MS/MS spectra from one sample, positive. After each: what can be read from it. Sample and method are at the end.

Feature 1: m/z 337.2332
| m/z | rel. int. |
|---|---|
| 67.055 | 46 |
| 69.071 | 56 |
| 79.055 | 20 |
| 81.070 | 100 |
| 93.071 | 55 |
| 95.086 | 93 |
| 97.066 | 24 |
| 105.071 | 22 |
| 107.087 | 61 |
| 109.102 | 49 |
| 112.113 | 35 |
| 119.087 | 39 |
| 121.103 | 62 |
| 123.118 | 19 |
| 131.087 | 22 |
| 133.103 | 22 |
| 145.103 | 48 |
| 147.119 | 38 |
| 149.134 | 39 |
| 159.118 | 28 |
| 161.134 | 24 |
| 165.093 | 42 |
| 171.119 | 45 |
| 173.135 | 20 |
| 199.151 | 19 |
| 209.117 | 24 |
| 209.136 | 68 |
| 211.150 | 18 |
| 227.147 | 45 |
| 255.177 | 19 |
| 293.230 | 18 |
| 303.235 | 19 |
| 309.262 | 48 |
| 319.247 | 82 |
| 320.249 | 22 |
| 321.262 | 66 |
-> Fragments with one fitting formula: 159.118 C12H15+, 149.134 C11H17+, 123.118 C9H15+, 112.113 C7H14N+, 109.102 C8H13+, 107.087 C8H11+, 105.071 C8H9+, 97.066 C6H9O+, 95.086 C7H11+, 93.071 C7H9+, 81.070 C6H9+, 79.055 C6H7+, 69.071 C5H9+, 67.055 C5H7+. tR 4.8 min.

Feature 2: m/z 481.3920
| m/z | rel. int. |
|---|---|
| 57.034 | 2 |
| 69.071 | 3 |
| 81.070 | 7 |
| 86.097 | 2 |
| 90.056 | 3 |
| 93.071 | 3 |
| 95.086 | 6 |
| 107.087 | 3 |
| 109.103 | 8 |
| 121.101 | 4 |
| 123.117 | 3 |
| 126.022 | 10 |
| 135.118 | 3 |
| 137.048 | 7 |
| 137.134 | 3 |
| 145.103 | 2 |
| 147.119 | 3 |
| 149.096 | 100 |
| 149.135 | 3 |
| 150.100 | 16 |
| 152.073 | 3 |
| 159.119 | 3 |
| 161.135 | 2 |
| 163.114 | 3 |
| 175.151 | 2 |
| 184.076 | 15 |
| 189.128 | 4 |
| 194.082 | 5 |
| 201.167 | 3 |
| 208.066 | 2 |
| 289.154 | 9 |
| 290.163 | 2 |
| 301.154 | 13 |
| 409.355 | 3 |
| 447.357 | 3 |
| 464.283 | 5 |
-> Fragments with one fitting formula: 95.086 C7H11+, 81.070 C6H9+. tR 4.9 min.

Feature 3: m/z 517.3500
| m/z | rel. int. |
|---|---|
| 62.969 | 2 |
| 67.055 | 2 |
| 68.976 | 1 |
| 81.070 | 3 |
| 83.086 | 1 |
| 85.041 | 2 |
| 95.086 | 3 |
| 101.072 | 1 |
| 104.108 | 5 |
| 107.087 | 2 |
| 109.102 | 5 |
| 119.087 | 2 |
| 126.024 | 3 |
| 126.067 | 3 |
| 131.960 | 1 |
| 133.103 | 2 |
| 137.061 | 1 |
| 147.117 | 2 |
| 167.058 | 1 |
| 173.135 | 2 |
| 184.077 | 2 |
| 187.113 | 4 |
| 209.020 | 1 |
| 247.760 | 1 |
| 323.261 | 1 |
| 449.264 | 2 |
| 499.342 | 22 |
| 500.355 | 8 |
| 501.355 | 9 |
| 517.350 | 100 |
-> Best ion formula, uncertain: C31H49O6+. A better scan would help confirm this. Confidence 0.83. tR 4.9 min.
Structure candidates for C31H48O6 [M+H]+, most likely first: Fusidic acid, CC(=O)OC1CC2(C)C(CC(O)C3C4(C)CCC(O)C(C)C4CCC32C)C1=C(CCC=C(C)C)C(=O)O: 0.08; Lycernuic ketone a, COC(=O)C1(C)C(O)CCC2(C)C3CCC4C(=CC(=O)C5C(C)(CO)C(O)CCC45C)CC3(C)CCC21: 0.03; CC1(C(=O)O)CC(O)C2(C)CC(C(=O)O)C3(C)C(=CCC4C5(C)CCC(O)C(C)(C)C5CCC43C)C2C1: 0.03; not listed: 0.86
Peak assignments: 67.055 C5H7+; 81.070 C6H9+; 83.086 C6H11+; 95.086 C7H11+; 107.087 C8H11+; 109.102 C8H13+; 119.087 C9H11+; 137.061 C8H9O2+; 147.117 C11H15+; 187.113 C13H15O+; 499.342 C31H47O5+ loss of H2O; 517.350 precursor

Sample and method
Sample origin: Mus musculus
Instrument: Q-Exactive
Preparation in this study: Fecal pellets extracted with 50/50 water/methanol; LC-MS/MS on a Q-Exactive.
Time: collection 17
Treatment: room air control
Extract: 50/50 water/methanol
Cage: 3
Material: feces
Latitude and longitude as deposited: 32.84 N, 117.26 W
Dose: 8 weeks
Genotype: LDLR knockout
Setting: On counter
Medium: high-fat diet
Project: Mouse Fecal Metabolites
